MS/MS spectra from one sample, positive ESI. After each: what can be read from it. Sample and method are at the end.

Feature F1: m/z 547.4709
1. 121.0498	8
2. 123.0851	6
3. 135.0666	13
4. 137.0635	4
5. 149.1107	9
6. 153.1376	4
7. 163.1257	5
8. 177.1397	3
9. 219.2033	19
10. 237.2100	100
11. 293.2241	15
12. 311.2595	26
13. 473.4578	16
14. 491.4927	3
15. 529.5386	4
Tentative composition C35H63O4+. A better scan would help confirm this. Elutes at 24.5 min.

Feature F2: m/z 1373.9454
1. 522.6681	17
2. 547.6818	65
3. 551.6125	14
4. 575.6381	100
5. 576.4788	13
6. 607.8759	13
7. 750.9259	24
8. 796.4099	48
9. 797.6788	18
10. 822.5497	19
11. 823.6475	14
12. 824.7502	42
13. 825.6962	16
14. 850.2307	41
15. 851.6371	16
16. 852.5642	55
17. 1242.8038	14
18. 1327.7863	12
Tentative composition C75H139O17P2+. This ion alone may not settle the call. Much of the strong signal is not assigned to this ion. Elutes at 24.4 min.

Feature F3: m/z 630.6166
1. 262.2334	9
2. 264.2356	68
3. 282.2452	5
4. 600.6119	16
5. 612.6062	100 (C42H78NO+)
C42H80NO2+; most likely C42H81NO3 as [M+H-H2O]+. No structure assigned. Class: Sphingolipids. A better scan would help confirm this. Elutes at 24.4 min.

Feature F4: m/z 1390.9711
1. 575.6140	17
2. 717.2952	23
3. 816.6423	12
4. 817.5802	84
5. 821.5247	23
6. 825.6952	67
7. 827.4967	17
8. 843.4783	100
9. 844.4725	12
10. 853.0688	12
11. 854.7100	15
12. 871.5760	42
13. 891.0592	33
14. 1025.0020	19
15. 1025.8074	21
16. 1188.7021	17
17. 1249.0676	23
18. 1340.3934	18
Tentative composition C75H142NO17P2+. This ion alone may not settle the call. Elutes at 24.5 min.

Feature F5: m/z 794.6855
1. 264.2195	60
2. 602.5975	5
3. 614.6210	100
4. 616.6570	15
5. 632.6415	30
Probably HexCer 42:1;O2, C48H93NO8, as [M+H-H2O]+. Elutes at 24.4 min.

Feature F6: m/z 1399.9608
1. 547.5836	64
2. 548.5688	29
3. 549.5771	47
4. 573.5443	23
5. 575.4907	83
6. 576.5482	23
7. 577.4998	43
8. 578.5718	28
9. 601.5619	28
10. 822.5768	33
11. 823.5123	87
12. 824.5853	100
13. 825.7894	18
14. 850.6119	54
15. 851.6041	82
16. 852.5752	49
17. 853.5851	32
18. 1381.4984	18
Tentative composition C77H141O17P2+. This ion alone may not settle the call. Much of the strong signal is not assigned to this ion. Elutes at 24.5 min.

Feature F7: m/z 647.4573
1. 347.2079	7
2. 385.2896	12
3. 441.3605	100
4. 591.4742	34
The ion is C42H64O3P+. A better scan would help confirm this. Elutes at 24.5 min.

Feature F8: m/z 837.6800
1. 146.9818	12 (C2H5NaO4P+)
2. 654.6160	100
3. 778.6077	47 (C44H86NNaO6P+)
4. 837.6827	5 (precursor)
Probably SM 42:1;O2, C47H95N2O6P, as [M+Na]+. Elutes at 24.3 min.

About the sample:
Source: Homo sapiens
Acquired on: LTQ Orbitrap Velos
Study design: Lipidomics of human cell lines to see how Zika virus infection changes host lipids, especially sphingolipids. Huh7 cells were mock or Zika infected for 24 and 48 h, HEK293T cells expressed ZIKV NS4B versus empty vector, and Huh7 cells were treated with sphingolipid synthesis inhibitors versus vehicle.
Time: 48 h post infection
Strain: Huh7 cell line
Material: cultured cells (lipid extract)
Method: positive ion mode lipidomics, LC-MS/MS
Treatment: Zika virus infection
Project: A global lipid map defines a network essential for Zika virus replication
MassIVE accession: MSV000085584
